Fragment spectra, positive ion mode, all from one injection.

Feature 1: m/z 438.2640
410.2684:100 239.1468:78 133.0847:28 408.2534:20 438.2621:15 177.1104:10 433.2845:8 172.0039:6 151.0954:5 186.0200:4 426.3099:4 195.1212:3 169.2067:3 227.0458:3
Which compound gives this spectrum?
Neutral losses: CO to 410.2684, CH2O to 408.2534. Fragments with one fitting formula: 133.0847 C6H13O3+. Commonly read as 133.0847 (polyethylene glycol unit), though other structures fit. Formula: undetermined. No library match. RT 728 s.

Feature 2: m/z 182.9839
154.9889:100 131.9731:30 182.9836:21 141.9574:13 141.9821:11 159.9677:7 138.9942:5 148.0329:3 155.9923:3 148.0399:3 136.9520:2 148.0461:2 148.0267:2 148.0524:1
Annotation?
Reads as inorganic or metal-containing ion. A better scan would help confirm this. RT 732 s.

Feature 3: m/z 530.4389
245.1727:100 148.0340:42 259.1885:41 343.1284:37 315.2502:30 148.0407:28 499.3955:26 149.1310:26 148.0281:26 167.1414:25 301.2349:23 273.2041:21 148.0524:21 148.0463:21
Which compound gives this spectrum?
Neutral losses: CH5N to 499.3955. Fragments with one fitting formula: 167.1414 C11H19O+, 149.1310 C11H17+. Formula: undetermined. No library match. RT 748 s.

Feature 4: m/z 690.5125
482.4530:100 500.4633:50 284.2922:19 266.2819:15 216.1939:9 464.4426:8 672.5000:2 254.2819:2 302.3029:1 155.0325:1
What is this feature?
Probably HexCer 31:1;O4, C37H71NO10, as [M+H]+. RT 751 s.
Fragment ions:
- 216.1939 C12H26NO2+
- 266.2819 C18H36N+
- 284.2922 C18H38NO+
- 464.4426 C30H58NO2+
- 482.4530 C30H60NO3+
- 500.4633 C30H62NO4+

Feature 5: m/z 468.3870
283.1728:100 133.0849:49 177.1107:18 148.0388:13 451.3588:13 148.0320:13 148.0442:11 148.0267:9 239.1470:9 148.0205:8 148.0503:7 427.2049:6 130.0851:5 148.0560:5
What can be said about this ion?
Likely formula C24H50O7 ([M+NH4]+, ion C24H54NO7+). Class: Organooxygen compounds. RT 784 s.
Ranked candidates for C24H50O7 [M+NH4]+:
- Hexaethylene glycol monododecyl ether, CCCCCCCCCCCCOCCOCCOCCOCCOCCOCCO: 0.38
- CC(C)CC(C)CC(CC(C)C)OCCOCCOCCOCCOCCOCCO: 0.05
- something else: 0.57
Fragment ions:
- 239.1470 C10H23O6+
- 283.1728 C12H27O7+
- 451.3588 C24H51O7+

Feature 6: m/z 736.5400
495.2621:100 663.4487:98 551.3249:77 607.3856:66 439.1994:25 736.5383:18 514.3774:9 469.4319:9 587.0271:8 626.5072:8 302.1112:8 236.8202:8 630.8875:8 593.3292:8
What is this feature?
Tentative formulas, best first: C39H75N3NaO8+ (58% of fragment height). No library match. RT 794 s.

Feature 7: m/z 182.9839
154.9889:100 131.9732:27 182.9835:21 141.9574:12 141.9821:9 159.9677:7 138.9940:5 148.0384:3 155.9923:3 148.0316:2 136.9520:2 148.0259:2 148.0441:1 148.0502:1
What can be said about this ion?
Reads as inorganic or metal-containing ion. A better scan would help confirm this. RT 798 s.

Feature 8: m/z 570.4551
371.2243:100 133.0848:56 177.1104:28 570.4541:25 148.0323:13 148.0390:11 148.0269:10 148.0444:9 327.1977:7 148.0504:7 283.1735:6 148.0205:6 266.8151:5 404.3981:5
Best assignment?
Likely formula C29H60O9 ([M+NH4]+, ion C29H64NO9+). A better scan would help confirm this. RT 816 s.
Ranked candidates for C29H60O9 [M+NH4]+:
- CCCCCCCCCCCC(C)OCCOCCOCCOCCOCCOCCOCCOCCO: 0.17
- CCCCCCCCCCCCCOCCOCCOCCOCCOCCOCCOCCOCCO: 0.05
- something else: 0.78
Fragment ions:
- 133.0848 C6H13O3+
- 177.1104 C8H17O4+
- 283.1735 C12H27O7+
- 327.1977 C14H31O8+
- 371.2243 C16H35O9+
- 570.4541 C29H64NO9+ (precursor)

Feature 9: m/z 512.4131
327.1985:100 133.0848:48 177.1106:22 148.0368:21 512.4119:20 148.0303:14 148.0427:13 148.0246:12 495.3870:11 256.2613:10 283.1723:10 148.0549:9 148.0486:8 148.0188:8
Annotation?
Neutral losses: NH3 to 495.3870. Fragments with one fitting formula: 133.0848 C6H13O3+. Commonly read as 133.0848 (polyethylene glycol unit), though other structures fit. Formula: undetermined. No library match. RT 818 s.

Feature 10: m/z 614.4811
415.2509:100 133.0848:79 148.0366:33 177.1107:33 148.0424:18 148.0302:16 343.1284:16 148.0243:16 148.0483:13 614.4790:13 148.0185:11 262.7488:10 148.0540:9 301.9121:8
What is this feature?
Fragments with one fitting formula: 133.0848 C6H13O3+. Commonly read as 133.0848 (polyethylene glycol unit), though other structures fit. Formula: undetermined. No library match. RT 820 s.

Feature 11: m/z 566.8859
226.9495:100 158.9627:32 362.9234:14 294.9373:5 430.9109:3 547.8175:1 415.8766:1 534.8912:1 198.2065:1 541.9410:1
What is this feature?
Reads as inorganic or metal-containing ion. RT 826 s.

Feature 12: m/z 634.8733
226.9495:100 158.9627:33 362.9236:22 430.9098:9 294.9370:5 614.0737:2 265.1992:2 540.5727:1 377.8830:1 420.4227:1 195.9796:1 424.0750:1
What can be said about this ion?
Reads as inorganic or metal-containing ion. RT 827 s.

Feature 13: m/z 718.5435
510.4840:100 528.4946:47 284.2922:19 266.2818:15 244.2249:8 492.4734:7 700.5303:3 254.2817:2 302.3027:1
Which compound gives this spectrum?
Likely formula C39H75NO10 ([M+H]+, ion C39H76NO10+). Class: Sphingolipids. RT 830 s.
Ranked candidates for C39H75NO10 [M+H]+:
- CCCCCCCCCCCCCCCC(O)C(COC1OC(C(=O)OC)C(O)C(O)C1O)NC(=O)C(O)CCCCCCCCCCCC: 0.16
- something else: 0.84
Fragment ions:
- 244.2249 C14H30NO2+
- 266.2818 C18H36N+
- 284.2922 C18H38NO+
- 492.4734 C32H62NO2+
- 510.4840 C32H64NO3+
- 528.4946 C32H66NO4+

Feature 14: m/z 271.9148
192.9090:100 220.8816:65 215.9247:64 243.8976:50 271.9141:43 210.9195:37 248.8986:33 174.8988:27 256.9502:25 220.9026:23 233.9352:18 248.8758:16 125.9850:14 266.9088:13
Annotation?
Reads as inorganic or metal-containing ion. RT 832 s.

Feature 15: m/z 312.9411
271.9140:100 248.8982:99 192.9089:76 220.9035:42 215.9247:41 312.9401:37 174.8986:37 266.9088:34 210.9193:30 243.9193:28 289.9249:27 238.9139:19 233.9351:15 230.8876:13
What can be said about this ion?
Reads as inorganic or metal-containing ion. RT 833 s.

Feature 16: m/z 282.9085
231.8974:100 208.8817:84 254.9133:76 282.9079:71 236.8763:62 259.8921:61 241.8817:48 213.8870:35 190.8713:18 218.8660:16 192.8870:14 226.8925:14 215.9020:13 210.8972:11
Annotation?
Reads as inorganic or metal-containing ion. RT 836 s.

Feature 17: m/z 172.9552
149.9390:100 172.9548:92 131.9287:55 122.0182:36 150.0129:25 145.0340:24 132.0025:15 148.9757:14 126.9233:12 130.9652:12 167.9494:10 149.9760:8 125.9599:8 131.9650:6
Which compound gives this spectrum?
Reads as inorganic or metal-containing ion. RT 838 s.

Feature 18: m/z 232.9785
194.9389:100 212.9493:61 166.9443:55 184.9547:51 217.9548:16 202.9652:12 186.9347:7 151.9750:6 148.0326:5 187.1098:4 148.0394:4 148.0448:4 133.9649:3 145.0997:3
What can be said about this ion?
Reads as inorganic or metal-containing ion. RT 859 s.

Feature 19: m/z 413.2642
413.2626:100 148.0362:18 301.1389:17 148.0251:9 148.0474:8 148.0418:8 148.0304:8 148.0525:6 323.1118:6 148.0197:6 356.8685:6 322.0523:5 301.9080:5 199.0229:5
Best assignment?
Composition C24H38NaO4+; not identified further. A better scan would help confirm this. RT 942 s.

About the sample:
Listed for the study as a whole: Synechococcus, environmental samples
Acquired on: Orbitrap Fusion
Preparation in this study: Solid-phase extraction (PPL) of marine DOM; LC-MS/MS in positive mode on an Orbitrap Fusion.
Sample metadata: material: algal extract diluted in marine DOM; method: positive mode MS2, Orbitrap Fusion
Data set: DOM Interlab-LCMS 2021 - lab20
Tags: DOM, Inter-Lab study
